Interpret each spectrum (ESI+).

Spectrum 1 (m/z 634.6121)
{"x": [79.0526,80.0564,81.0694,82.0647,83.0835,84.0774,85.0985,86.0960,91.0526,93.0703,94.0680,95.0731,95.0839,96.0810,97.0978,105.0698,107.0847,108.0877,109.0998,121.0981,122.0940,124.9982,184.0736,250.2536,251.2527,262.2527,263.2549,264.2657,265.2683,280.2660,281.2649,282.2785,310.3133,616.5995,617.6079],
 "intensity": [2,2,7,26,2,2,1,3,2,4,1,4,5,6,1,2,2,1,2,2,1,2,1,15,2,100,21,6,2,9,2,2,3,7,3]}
Ion formula C41H80NO3+; adduct and structure open. This scan alone may not settle the call. RT 432 s.

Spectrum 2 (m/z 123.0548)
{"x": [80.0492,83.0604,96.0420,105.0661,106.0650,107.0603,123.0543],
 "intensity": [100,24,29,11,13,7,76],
 "label": ["C5H6N+","","","","","","precursor"]}
Likely Nicotinamide, NC(=O)c1cccnc1 (C6H6N2O, [M+H]+). Class: Pyridines and derivatives. Confidence 0.87. RT 436 s.
Candidates for C6H6N2O [M+H]+, with the chance of each: Nicotinamide, NC(=O)c1cccnc1 87% | Isonicotinamide, NC(=O)c1ccncc1 6% | something else 7%

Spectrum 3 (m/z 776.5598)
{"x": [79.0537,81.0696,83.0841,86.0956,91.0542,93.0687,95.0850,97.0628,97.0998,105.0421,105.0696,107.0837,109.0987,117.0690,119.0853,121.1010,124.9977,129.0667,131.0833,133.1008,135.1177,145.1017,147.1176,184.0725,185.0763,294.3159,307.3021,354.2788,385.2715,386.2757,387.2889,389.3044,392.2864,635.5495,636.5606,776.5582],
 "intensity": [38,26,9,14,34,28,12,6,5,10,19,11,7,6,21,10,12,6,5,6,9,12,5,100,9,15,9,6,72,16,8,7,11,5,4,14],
 "label": ["C6H7+","C6H9+","C6H11+","C5H12N+","C7H7+","C7H9+","C7H11+","","C7H13+","","C8H9+","","","C9H9+","C9H11+","C9H13+","","","","C10H13+","","","","","","","","","C25H37O3+","","","","","C40H76O3P+","","precursor"]}
Ion formula probably C45H79NO7P+. Confidence 0.85. RT 446 s.

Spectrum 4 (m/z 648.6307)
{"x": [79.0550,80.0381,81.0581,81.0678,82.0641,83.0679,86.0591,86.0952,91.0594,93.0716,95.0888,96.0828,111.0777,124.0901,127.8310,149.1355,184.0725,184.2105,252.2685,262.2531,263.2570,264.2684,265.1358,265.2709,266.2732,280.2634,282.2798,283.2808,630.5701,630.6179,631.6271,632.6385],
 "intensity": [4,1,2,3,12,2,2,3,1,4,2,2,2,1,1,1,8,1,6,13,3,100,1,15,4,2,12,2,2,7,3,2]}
Ion formula probably C42H82NO3+. This scan alone may not settle the call. RT 437 s.

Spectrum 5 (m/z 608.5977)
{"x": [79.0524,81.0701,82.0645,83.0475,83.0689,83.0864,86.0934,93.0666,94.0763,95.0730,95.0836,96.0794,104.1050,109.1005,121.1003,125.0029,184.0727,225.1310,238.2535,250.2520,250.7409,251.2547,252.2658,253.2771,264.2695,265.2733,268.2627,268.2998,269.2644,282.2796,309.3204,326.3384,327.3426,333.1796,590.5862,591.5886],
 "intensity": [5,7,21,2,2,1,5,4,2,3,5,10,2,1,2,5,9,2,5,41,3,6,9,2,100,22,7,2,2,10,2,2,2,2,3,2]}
Ion formula C39H78NO3+; adduct and structure open. RT 428 s.

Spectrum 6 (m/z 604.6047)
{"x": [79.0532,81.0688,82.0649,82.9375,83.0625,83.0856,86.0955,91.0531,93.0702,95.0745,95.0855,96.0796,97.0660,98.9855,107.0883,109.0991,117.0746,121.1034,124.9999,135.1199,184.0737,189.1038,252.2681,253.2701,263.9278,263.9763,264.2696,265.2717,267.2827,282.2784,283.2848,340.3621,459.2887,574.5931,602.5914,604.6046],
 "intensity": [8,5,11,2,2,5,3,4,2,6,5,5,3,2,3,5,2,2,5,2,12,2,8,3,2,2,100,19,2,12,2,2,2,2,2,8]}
Ion formula C40H78NO2+; adduct and structure open. RT 440 s.

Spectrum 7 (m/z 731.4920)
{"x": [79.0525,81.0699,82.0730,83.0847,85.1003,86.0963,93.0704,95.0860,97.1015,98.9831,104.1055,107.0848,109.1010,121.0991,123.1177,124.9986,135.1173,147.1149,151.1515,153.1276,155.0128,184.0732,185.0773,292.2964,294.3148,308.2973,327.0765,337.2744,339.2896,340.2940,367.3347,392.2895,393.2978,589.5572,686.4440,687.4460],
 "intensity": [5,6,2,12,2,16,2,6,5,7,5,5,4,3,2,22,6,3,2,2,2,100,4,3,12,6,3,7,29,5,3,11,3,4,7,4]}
Fragments with one fitting formula: 107.0848 C8H11+, 86.0963 C5H12N+, 83.0847 C6H11+, 81.0699 C6H9+. Formula: undetermined. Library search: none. RT 428 s.

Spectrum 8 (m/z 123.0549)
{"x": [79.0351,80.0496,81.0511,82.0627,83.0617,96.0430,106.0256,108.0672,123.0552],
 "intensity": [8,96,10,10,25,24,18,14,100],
 "label": ["","C5H6N+","","","","C5H6NO+","","","precursor"]}
Likely Nicotinamide, NC(=O)c1cccnc1 (C6H6N2O, [M+H]+). Class: Pyridines and derivatives. This scan alone may not settle the call. Confidence 0.83. RT 433 s.
Candidates for C6H6N2O [M+H]+, with the chance of each: Nicotinamide, NC(=O)c1cccnc1 83% | Isonicotinamide, NC(=O)c1ccncc1 5% | something else 12%

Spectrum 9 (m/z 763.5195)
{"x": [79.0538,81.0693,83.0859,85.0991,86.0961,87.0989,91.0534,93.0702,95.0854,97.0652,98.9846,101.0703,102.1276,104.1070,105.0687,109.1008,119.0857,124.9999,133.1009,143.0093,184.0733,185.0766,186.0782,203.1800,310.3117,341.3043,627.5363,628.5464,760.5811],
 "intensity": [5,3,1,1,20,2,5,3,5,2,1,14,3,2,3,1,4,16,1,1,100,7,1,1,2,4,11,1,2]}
Fragments with one fitting formula: 101.0703 C4H9N2O+, 95.0854 C7H11+, 86.0961 C5H12N+. Formula: undetermined. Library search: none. RT 428 s.

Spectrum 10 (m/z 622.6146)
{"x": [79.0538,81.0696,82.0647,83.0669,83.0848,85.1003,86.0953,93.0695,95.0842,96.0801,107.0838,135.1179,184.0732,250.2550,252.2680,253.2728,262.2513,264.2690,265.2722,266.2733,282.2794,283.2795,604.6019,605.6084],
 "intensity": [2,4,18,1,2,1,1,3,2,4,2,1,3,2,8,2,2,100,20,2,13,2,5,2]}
Ion formula C40H80NO3+; adduct and structure open. This scan alone may not settle the call. RT 437 s.

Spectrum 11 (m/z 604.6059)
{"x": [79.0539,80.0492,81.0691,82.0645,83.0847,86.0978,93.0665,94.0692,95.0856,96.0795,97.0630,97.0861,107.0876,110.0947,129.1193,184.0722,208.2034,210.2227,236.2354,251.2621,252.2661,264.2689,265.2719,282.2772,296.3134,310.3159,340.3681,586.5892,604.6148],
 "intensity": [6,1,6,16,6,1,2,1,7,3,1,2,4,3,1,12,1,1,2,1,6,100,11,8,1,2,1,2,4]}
Fragments with one fitting formula: 95.0856 C7H11+, 83.0847 C6H11+, 82.0645 C5H8N+, 81.0691 C6H9+, 79.0539 C6H7+. Formula: undetermined. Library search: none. RT 442 s.

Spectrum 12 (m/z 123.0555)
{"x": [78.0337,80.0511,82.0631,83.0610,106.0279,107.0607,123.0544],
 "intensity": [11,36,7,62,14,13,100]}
Ion formula C6H7N2O+; adduct and structure open. This scan alone may not settle the call. RT 441 s.

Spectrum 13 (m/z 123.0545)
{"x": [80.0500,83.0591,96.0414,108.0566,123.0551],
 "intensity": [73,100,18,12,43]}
Ion formula probably C6H7N2O+. This scan alone may not settle the call. RT 445 s.

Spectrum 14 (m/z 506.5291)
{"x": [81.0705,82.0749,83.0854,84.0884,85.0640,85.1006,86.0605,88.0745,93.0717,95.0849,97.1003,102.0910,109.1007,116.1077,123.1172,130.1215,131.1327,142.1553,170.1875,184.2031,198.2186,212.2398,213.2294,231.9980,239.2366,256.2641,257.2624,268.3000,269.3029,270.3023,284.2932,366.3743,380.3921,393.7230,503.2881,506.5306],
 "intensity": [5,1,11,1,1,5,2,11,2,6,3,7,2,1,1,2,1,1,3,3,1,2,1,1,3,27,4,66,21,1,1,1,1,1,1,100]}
Fragments with one fitting formula: 102.0910 C5H12NO+, 95.0849 C7H11+, 88.0745 C4H10NO+, 85.1006 C6H13+, 83.0854 C6H11+. Formula: undetermined. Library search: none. RT 435 s.

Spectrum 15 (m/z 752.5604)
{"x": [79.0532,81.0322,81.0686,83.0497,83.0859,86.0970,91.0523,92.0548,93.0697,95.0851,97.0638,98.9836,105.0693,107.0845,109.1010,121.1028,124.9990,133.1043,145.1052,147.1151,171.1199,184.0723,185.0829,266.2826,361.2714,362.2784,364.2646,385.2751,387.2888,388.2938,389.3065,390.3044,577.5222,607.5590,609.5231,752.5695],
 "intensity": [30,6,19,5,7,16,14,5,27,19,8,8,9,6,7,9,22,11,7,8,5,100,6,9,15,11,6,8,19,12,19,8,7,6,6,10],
 "label": ["C6H7+","C5H5O+","C6H9+","","C6H11+","","","","C7H9+","C7H11+","C6H9O+","H4O4P+","C8H9+","C8H11+","C8H13+","","","","","C11H15+","","","","C18H36N+","C23H37O3+","C19H41NO3P+","","","","C21H43NO3P+","C28H39N+•","","","","",""]}
Ion formula C43H79NO7P+; adduct and structure open. Class: Glycerophospholipids. This scan alone may not settle the call. Confidence 0.95. RT 436 s.

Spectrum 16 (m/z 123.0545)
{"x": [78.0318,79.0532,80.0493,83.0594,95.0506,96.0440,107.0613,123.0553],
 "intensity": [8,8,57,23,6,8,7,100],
 "label": ["","","C5H6N+","","","C5H6NO+","","precursor"]}
Likely Nicotinamide, NC(=O)c1cccnc1 (C6H6N2O, [M+H]+). Class: Pyridines and derivatives. Confidence 0.83. RT 437 s.
Candidates for C6H6N2O [M+H]+, with the chance of each: Nicotinamide, NC(=O)c1cccnc1 83% | something else 17%

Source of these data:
Organism: Mus musculus
MS platform: maXis
Preparation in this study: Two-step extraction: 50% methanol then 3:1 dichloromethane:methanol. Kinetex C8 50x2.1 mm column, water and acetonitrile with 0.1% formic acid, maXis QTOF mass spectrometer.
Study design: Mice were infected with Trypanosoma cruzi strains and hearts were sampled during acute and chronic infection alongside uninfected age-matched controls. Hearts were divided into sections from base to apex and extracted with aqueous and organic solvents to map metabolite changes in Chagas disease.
Health: uninfected control
Material: heart tissue
Project: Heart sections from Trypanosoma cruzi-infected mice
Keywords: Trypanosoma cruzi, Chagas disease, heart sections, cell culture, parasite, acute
